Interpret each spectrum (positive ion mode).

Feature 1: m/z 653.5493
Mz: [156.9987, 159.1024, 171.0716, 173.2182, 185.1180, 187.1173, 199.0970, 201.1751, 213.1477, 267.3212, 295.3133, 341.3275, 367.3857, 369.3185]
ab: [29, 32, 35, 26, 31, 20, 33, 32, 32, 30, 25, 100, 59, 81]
Ion formula C43H73O4+; adduct and structure open. This scan alone may not settle the call. Much of the strong signal is not assigned to this ion. Eluted at 3032 s.

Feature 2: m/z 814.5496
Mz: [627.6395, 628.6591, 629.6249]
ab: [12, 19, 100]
Ion formula probably C44H79NO10P+. The selected precursor is its M+2 isotope peak. Eluted at 3049 s.

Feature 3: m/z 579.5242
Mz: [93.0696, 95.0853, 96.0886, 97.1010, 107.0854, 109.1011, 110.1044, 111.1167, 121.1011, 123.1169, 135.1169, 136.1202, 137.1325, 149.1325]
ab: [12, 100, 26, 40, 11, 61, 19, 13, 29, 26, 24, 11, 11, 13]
Low-mass fragments fit 149.1325 C11H17+, 137.1325 C10H17+, 135.1169 C10H15+, 123.1169 C9H15+, 121.1011 C9H13+, 111.1167 C8H15+, 109.1011 C8H13+, 107.0854 C8H11+, 97.1010 C7H13+, 95.0853 C7H11+, 93.0696 C7H9+. Tentative formulas, best first: C39H67N2O+, score 0.16. Eluted at 2976 s.

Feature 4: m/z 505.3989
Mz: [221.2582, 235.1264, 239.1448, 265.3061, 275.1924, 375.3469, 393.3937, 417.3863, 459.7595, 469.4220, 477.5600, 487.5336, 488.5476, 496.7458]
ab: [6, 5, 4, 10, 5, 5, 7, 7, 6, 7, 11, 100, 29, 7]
Ion formula C30H53N2O4+; adduct and structure open. This scan alone may not settle the call. Much of the strong signal is not assigned to this ion. Eluted at 3082 s.

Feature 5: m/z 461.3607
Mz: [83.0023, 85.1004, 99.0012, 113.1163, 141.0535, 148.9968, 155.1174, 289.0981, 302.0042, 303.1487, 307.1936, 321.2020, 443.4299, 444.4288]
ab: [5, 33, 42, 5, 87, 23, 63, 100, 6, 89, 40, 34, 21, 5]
Ion formula probably C29H49O4+. This scan alone may not settle the call. Much of the strong signal is not assigned to this ion. Eluted at 3057 s.

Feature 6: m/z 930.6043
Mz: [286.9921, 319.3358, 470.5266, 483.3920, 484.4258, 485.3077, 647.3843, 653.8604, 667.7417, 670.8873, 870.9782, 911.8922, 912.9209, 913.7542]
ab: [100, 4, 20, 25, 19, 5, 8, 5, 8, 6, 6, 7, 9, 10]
Ion formula probably C49H89NO13P+. Eluted at 3015 s.

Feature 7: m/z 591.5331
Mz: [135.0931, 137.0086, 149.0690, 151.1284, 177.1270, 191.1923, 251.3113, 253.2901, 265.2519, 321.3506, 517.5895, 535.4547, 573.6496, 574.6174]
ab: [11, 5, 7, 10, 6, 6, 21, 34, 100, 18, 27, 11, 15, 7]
Ion formula C38H71O4+; adduct and structure open. Eluted at 3048 s.

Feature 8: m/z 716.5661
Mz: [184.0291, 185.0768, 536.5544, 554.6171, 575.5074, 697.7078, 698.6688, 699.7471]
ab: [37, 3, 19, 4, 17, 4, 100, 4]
Ion formula probably C40H78NO9+. This scan alone may not settle the call. Much of the strong signal is not assigned to this ion. Eluted at 3063 s.

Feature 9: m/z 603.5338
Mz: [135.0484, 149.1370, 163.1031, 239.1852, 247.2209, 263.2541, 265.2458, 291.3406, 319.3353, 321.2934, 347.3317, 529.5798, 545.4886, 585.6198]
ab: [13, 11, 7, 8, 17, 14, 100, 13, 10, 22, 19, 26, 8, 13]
Ion formula probably C39H71O4+. Much of the strong signal is not assigned to this ion. Eluted at 2988 s.

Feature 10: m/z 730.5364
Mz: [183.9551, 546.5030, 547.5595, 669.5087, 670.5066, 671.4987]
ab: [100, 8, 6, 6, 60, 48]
Ion formula probably C40H77NO8P+. This scan alone may not settle the call. Eluted at 3067 s.
Peak formulas, by exact mass: 671.4987 C38H72O7P+ (loss of C2H5NO)

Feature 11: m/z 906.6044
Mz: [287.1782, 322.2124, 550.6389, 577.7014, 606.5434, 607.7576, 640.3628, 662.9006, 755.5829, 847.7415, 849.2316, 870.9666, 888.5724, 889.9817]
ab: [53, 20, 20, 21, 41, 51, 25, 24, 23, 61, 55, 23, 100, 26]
Ion formula probably C47H89NO13P+. This scan alone may not settle the call. Much of the strong signal is not assigned to this ion. Eluted at 3070 s.

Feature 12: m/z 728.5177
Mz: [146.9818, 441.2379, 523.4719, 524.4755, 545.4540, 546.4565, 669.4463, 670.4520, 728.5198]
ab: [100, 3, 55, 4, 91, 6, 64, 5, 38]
C38H76NNaO8P+; most likely C38H76NO8P as [M+Na]+. No structure assigned. Likely class: Glycerophospholipids. Eluted at 3068 s.
Peak formulas, by exact mass: 146.9818 C2H5NaO4P+; 523.4719 C33H63O4+; 669.4463 C35H67NaO8P+ (loss of C3H9N); 728.5198 precursor

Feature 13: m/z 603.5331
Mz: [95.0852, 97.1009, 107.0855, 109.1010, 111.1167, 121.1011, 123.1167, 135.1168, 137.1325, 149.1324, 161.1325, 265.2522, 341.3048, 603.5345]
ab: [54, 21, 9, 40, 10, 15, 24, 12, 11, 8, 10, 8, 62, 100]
C39H71O4+; most likely C39H72O5 as [M+H-H2O]+. No structure assigned. Likely class: Glycerolipids. Eluted at 3050 s.
Peak formulas, by exact mass: 95.0852 C7H11+; 97.1009 C7H13+; 107.0855 C8H11+; 109.1010 C8H13+; 111.1167 C8H15+; 121.1011 C9H13+; 123.1167 C9H15+; 135.1168 C10H15+; 137.1325 C10H17+; 149.1324 C11H17+; 161.1325 C12H17+; 265.2522 C18H33O+; 341.3048 C21H41O3+; 603.5345 precursor

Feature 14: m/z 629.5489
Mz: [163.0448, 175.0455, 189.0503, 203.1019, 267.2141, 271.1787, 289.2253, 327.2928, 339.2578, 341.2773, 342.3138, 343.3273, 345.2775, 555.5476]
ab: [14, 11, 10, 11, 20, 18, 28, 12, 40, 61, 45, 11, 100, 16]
Ion formula probably C41H73O4+. Much of the strong signal is not assigned to this ion. Eluted at 3068 s.

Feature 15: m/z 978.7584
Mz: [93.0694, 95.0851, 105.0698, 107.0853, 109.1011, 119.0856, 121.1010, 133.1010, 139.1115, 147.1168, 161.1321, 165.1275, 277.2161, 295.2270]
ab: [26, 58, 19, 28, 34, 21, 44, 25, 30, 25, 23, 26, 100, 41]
C57H104NO11+; most likely C57H100O11 as [M+NH4]+. No structure assigned. Likely class: Glycerolipids. Eluted at 2972 s.
Peak formulas, by exact mass: 93.0694 C7H9+; 95.0851 C7H11+; 105.0698 C8H9+; 107.0853 C8H11+; 109.1011 C8H13+; 119.0856 C9H11+; 121.1010 C9H13+; 133.1010 C10H13+; 139.1115 C9H15O+; 147.1168 C11H15+; 161.1321 C12H17+; 165.1275 C11H17O+; 277.2161 C18H29O2+; 295.2270 C18H31O3+

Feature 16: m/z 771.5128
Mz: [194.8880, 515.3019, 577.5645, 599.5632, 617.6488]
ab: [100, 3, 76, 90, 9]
Ion formula probably C42H76O10P+. This scan alone may not settle the call. Much of the strong signal is not assigned to this ion. Eluted at 2974 s.

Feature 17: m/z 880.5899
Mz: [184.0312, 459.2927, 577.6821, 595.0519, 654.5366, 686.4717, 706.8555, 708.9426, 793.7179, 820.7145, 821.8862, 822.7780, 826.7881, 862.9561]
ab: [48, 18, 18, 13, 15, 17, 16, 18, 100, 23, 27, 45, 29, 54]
Ion formula probably C45H87NO13P+. Much of the strong signal is not assigned to this ion. Eluted at 3008 s.

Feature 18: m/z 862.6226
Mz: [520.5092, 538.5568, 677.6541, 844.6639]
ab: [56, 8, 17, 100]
Ion formula C46H88NO13+; adduct and structure open. This scan alone may not settle the call. Much of the strong signal is not assigned to this ion. Eluted at 3038 s.

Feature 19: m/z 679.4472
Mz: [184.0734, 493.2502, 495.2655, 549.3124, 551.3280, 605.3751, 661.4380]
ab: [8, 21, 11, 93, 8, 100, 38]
Precursor loses H2O to 661.4380. Tentative formulas, best first: C42H64O5P+, score 0.50; C32H63N4O11+, score 0.16. If right, neutral C42H63O5P, [M+H]+. Under C42H64O5P+: main product ions: 661.4380 C42H62O4P+, 605.3751 C38H54O4P+, 551.3280 C34H48O4P+, 549.3124 C34H46O4P+, 495.2655 C30H40O4P+, 493.2502 C30H38O4P+. Eluted at 3006 s.

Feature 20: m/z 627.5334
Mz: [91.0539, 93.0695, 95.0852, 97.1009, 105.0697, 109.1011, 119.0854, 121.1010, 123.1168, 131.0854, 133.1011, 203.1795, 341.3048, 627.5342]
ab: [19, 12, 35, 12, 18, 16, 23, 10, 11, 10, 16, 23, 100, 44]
Ion formula probably C41H71O4+. Eluted at 3043 s.
Peak formulas, by exact mass: 91.0539 C7H7+; 93.0695 C7H9+; 95.0852 C7H11+; 97.1009 C7H13+; 105.0697 C8H9+; 109.1011 C8H13+; 119.0854 C9H11+; 121.1010 C9H13+; 123.1168 C9H15+; 131.0854 C10H11+; 133.1011 C10H13+; 203.1795 C15H23+; 341.3048 C21H41O3+; 627.5342 precursor

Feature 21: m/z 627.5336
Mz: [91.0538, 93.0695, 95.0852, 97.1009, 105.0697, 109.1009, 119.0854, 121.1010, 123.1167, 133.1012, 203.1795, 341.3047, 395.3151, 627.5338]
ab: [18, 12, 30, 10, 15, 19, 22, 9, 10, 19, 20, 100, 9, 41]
Ion formula probably C41H71O4+. Eluted at 2980 s.
Peak formulas, by exact mass: 91.0538 C7H7+; 93.0695 C7H9+; 95.0852 C7H11+; 97.1009 C7H13+; 105.0697 C8H9+; 109.1009 C8H13+; 119.0854 C9H11+; 121.1010 C9H13+; 123.1167 C9H15+; 133.1012 C10H13+; 203.1795 C15H23+; 341.3047 C21H41O3+; 395.3151 C24H43O4+; 627.5338 precursor

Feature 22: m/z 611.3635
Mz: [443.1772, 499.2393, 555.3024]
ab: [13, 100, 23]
Ion formula probably C40H52O3P+. Eluted at 3000 s.
Chance of each structure for C40H51O3P [M+H]+: CC(C)(C)c1ccc(OP(Oc2ccc(-c3ccccc3)cc2)Oc2ccc(C(C)(C)C)cc2C(C)(C)C)c(C(C)(C)C)c1 (in silico), p=0.10; something else, p=0.90
Peak formulas, by exact mass: 443.1772 C28H28O3P+ (loss of C12H24); 499.2393 C32H36O3P+ (loss of C8H16); 555.3024 C36H44O3P+ (loss of C4H8)

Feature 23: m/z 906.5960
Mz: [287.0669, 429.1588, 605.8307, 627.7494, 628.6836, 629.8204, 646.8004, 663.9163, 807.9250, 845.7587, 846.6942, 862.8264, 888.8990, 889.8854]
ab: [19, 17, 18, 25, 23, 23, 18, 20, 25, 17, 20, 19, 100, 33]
Ion formula probably C47H87NO13P+. The selected precursor is its M+2 isotope peak. Eluted at 2992 s.

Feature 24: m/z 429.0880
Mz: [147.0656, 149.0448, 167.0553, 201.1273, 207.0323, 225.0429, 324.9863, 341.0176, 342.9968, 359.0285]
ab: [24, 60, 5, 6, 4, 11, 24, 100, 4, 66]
Likely siloxane background ion. Eluted at 3033 s.

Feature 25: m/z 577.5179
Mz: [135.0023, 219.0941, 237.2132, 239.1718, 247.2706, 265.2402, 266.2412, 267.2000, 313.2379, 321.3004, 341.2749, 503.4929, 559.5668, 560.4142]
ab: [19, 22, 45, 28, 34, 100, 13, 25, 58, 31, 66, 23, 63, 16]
Ion formula probably C37H69O4+. This scan alone may not settle the call. Much of the strong signal is not assigned to this ion. Eluted at 3019 s.

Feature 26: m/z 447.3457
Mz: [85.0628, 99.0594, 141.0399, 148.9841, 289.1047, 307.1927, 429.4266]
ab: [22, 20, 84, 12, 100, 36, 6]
Ion formula probably C28H47O4+. This scan alone may not settle the call. Much of the strong signal is not assigned to this ion. Eluted at 2994 s.

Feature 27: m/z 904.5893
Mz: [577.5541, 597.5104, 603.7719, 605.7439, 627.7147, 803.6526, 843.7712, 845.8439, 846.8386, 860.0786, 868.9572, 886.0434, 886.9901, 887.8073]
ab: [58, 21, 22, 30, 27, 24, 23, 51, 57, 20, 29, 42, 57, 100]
Ion formula probably C47H87NO13P+. Much of the strong signal is not assigned to this ion. Eluted at 2983 s.

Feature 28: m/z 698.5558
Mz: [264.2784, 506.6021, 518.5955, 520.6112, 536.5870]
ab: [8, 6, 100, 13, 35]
Likely inorganic or metal-containing ion. Eluted at 3056 s.

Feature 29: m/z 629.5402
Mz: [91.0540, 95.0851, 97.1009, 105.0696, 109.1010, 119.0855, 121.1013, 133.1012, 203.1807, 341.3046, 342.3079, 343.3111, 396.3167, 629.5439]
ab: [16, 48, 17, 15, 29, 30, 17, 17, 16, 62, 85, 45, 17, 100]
Ion formula probably C41H71O4+. The selected precursor is its M+2 isotope peak. Eluted at 2988 s.

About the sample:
Source: Homo sapiens
Instrument: LTQ Orbitrap Velos
Study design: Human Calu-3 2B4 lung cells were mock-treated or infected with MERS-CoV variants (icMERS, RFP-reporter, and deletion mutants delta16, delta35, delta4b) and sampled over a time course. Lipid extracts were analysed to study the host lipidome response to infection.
Sample metadata: time: 24 hours; treatment: mock infection; method: lipidomics, positive mode; material: Calu-3 2B4 cells
Project: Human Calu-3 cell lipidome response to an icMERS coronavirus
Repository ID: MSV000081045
